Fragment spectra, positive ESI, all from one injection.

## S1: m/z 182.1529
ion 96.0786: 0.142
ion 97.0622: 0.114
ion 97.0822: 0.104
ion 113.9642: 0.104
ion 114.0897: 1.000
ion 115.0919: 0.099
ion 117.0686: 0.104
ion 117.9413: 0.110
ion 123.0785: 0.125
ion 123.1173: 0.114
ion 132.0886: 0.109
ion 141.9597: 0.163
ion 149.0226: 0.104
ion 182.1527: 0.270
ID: Precursor loses C3H9N to 123.0785, C5H8 to 114.0897. Likely formula C11H19NO ([M+H]+, ion C11H20NO+). It comes off at 3.4 min.

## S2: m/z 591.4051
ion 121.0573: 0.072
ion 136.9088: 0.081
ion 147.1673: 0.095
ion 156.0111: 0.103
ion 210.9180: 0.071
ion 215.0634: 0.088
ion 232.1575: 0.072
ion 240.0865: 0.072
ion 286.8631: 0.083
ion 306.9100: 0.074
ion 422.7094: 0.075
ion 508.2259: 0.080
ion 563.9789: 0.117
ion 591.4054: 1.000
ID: Composition C29H60NaO10+; not identified further. Another ion of the same compound would help confirm this. It comes off at 6.3 min.

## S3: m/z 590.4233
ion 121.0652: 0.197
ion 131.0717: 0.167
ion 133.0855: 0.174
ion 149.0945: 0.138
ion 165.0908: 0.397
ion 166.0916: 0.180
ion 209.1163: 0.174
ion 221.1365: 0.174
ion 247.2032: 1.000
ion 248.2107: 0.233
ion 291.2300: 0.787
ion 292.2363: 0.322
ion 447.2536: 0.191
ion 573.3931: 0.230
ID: Precursor loses NH3 to 573.3931. Likely formula C31H56O9 ([M+NH4]+, ion C31H60NO9+). (p = 0.75). It comes off at 6.7 min.
Ranked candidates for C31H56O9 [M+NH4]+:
CCCCCCCCCc1ccc(OCCOCCOCCOCCOCCOCCOCCOCCO)cc1 (0.48)
CCCCCCCCCc1ccccc1OCCOCCOCCOCCOCCOCCOCCOCCO (0.05)
CCCCCCC(C)(C)c1ccc(OCCOCCOCCOCCOCCOCCOCCOCCO)cc1 (0.03)
none of these (0.44)

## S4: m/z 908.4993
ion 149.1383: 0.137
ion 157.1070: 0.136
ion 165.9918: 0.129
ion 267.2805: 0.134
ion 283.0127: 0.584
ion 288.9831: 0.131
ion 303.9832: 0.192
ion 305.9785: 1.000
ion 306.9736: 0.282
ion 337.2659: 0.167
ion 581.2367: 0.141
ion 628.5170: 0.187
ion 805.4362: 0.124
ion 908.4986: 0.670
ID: Low-mass fragments fit 149.1383 C5H17N4O+. No formula scored well. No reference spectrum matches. It comes off at 10.6 min.

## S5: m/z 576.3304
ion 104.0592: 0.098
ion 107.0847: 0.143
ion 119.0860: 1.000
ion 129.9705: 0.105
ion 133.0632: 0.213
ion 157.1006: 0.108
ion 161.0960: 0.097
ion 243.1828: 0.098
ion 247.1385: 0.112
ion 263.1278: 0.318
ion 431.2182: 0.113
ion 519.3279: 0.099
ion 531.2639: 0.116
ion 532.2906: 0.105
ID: Low-mass fragments fit 157.1006 C12H13+, 119.0860 C9H11+. No formula scored well. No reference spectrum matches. It comes off at 9.1 min.

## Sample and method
Organism or sample type: Homo sapiens
MS platform: maXis
Preparation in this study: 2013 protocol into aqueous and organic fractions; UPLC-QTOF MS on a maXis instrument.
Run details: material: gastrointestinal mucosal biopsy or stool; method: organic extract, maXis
Title: Human dataset
